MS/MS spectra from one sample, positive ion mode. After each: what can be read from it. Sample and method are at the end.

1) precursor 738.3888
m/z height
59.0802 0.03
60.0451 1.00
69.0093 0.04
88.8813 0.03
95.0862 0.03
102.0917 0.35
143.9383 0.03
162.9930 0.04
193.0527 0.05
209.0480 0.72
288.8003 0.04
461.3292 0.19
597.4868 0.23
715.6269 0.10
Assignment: Fragments with one fitting formula: 102.0917 C5H12NO+, 60.0451 C2H6NO+. No formula scored well. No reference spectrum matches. Retention 988 s.

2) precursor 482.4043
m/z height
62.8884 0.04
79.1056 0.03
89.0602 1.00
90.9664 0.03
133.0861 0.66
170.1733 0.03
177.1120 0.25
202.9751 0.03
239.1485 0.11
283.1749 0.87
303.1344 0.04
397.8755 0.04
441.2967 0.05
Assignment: Likely formula C25H52O7 ([M+NH4]+, ion C25H56NO7+). Class: Organooxygen compounds. Retention 989 s.
Chance of each structure for C25H52O7 [M+NH4]+: 0.27 CCCCCCCCCCCCCOCCOCCOCCOCCOCCOCCO | 0.08 CCCCCCCCCCCC(C)OCCOCCOCCOCCOCCOCCO (in silico) | 0.65 other

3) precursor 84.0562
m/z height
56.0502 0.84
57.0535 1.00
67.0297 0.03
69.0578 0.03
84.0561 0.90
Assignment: Likely formula C3H5N3 ([M+H]+, ion C3H6N3+). Retention 991 s.

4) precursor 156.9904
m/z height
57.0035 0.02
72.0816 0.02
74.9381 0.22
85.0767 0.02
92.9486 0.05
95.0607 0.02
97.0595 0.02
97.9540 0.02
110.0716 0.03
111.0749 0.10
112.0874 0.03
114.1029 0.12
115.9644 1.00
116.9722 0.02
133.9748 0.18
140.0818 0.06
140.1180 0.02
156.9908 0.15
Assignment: Reads as inorganic or metal-containing ion. Retention 992 s.

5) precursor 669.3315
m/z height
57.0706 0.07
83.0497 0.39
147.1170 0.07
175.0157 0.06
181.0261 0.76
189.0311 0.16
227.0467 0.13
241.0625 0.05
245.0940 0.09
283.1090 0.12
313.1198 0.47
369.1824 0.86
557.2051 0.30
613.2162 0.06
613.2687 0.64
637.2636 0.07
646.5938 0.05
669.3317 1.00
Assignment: Likely formula C34H54O9P2 ([M+H]+, ion C34H55O9P2+). Retention 992 s.
Peak assignments: 57.0706 = C4H9+ | 83.0497 = C5H7O+ | 147.1170 = C11H15+ | 175.0157 = C6H8O4P+ | 181.0261 = C5H10O5P+ | 189.0311 = C7H10O4P+ | 227.0467 = C10H12O4P+ | 241.0625 = C11H14O4P+ | 245.0940 = C11H18O4P+ | 369.1824 = C19H30O5P+ | 613.2687 = C30H47O9P2+ (C4H8 lost) | 669.3317 = C34H55O9P2+ (precursor)
Chance of each structure for C34H54O9P2 [M+H]+: 0.19 COP(=O)(OCC1(CO)COP(=O)(Oc2ccc(C(C)(C)C)cc2C(C)(C)C)OC1)Oc1ccc(C(C)(C)C)cc1C(C)(C)C (in silico) | 0.81 other

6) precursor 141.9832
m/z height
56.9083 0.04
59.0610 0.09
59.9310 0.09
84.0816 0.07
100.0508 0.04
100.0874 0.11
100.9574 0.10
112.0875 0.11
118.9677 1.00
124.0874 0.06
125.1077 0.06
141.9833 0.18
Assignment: No formula scored well. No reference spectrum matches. Retention 992 s.

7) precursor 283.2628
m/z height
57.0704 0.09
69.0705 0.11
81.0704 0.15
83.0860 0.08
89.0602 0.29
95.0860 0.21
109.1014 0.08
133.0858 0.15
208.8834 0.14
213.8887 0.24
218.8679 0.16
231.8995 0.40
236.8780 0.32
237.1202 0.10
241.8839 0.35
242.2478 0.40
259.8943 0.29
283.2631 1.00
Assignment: Ion formula C18H35O2+; adduct and structure open. Possibly formed in the source. Much of the strong signal is not assigned to this ion. Retention 993 s.

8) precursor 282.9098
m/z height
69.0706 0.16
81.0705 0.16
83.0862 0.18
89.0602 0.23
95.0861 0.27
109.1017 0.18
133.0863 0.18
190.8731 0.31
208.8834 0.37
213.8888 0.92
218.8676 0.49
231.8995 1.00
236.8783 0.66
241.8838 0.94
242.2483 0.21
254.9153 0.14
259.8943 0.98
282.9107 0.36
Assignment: Reads as inorganic or metal-containing ion. Retention 994 s.

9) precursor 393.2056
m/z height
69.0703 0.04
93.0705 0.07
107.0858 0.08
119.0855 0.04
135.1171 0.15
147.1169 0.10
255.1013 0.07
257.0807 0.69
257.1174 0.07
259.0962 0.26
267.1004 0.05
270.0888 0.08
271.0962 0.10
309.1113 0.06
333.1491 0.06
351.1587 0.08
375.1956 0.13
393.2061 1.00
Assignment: Ion formula C25H29O4+; adduct and structure open. Retention 994 s.

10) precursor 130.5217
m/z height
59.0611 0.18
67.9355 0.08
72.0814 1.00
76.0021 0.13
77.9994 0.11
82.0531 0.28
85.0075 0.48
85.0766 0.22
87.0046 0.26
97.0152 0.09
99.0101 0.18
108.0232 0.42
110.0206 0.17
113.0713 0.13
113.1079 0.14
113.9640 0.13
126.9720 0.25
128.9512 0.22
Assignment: No formula scored well. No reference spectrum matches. Retention 995 s.

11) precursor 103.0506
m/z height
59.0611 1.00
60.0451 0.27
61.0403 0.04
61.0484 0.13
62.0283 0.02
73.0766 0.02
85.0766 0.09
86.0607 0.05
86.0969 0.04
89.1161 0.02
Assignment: Likely formula C3H6N2O2 ([M+H]+, ion C3H7N2O2+). Retention 995 s.
Peak assignments: 59.0611 = C2H7N2+ (CO2 lost) | 60.0451 = C2H6NO+ (HNCO lost)
Chance of each structure for C3H6N2O2 [M+H]+: 0.33 Cycloserine, NC1CONC1=O | 0.05 3-Amino-2-oxazolidone, NN1CCOC1=O | 0.62 other

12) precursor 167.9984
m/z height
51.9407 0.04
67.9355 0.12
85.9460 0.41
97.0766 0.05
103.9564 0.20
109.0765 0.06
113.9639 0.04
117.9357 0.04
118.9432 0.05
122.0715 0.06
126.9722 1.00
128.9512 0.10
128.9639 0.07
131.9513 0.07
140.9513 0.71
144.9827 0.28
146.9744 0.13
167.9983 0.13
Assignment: Reads as inorganic or metal-containing ion. Retention 997 s.

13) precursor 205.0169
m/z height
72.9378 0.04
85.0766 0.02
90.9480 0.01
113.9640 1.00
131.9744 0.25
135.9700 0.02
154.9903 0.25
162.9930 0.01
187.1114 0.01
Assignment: Reads as inorganic or metal-containing ion. Retention 997 s.

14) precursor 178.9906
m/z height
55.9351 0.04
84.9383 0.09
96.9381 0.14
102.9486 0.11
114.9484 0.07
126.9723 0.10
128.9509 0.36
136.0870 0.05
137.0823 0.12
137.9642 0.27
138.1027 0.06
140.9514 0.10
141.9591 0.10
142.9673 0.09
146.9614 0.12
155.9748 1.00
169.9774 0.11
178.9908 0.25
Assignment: Reads as inorganic or metal-containing ion. Retention 997 s.

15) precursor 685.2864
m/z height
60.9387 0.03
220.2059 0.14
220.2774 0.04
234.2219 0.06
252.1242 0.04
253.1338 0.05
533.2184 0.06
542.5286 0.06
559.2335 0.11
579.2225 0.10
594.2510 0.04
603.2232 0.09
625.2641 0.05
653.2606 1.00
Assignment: Ranked ion formulas (unconfirmed): C37H41N4O9+, score 0.14. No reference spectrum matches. Retention 998 s.

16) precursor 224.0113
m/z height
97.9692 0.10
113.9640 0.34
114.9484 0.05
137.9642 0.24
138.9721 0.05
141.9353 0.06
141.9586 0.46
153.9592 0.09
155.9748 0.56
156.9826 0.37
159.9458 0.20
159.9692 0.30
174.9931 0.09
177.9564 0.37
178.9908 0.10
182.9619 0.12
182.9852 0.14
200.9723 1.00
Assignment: Reads as inorganic or metal-containing ion. Retention 998 s.

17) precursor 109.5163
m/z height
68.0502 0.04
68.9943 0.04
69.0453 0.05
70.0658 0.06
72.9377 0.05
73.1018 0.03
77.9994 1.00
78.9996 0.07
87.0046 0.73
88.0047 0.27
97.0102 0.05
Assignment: No formula scored well. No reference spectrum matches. Retention 999 s.

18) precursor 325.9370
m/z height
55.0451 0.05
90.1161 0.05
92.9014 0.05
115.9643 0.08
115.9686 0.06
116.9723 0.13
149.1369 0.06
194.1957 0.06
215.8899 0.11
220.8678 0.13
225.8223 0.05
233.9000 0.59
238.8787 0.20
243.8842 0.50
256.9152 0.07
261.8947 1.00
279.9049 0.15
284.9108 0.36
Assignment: Reads as inorganic or metal-containing ion. Retention 999 s.

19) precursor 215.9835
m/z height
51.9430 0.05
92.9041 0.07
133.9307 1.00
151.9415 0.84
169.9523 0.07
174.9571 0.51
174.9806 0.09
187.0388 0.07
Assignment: Reads as inorganic or metal-containing ion. Retention 1000 s.

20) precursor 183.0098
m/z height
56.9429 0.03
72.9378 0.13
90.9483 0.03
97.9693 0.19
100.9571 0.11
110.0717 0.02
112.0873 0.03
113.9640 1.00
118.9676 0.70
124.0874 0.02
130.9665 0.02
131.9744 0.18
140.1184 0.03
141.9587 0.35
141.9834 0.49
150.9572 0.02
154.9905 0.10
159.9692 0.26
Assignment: Reads as inorganic or metal-containing ion. Retention 1000 s.

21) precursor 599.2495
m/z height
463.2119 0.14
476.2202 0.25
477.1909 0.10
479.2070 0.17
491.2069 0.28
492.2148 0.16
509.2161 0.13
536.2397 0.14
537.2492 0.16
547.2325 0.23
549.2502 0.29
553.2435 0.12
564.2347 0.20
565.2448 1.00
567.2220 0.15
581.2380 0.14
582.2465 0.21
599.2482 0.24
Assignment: No formula scored well. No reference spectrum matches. Retention 1001 s.

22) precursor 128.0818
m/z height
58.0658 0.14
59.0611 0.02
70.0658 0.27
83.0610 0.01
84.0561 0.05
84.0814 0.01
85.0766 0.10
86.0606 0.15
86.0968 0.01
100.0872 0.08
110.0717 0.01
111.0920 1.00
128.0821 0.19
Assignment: Best ion formula, uncertain: C5H10N3O+. Much of the strong signal is not assigned to this ion. Retention 1003 s.

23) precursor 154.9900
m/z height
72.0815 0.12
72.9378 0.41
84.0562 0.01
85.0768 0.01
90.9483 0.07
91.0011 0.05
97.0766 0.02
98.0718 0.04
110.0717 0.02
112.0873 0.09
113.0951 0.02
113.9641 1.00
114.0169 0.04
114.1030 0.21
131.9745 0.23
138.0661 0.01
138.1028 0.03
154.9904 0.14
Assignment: Reads as inorganic or metal-containing ion. Retention 1003 s.

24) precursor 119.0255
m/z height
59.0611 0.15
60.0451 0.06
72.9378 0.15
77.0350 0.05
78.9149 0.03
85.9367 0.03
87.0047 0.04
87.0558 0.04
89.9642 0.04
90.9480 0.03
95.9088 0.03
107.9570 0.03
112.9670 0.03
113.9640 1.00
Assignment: Reads as inorganic or metal-containing ion. Retention 1004 s.

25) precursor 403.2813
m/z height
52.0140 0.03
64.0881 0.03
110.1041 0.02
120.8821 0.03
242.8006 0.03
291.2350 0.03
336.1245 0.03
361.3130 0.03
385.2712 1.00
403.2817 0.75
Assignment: Mass differences fit H2O to 385.2712. Ranked ion formulas (unconfirmed): C20H39N2O6+, score 0.29. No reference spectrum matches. Retention 1006 s.

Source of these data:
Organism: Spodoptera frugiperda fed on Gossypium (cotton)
MS platform: Q Exactive
Preparation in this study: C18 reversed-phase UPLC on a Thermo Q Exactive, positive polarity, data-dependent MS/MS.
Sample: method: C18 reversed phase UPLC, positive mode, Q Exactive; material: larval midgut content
Dataset: Massive Cotton pos gutcontent faeces
Repository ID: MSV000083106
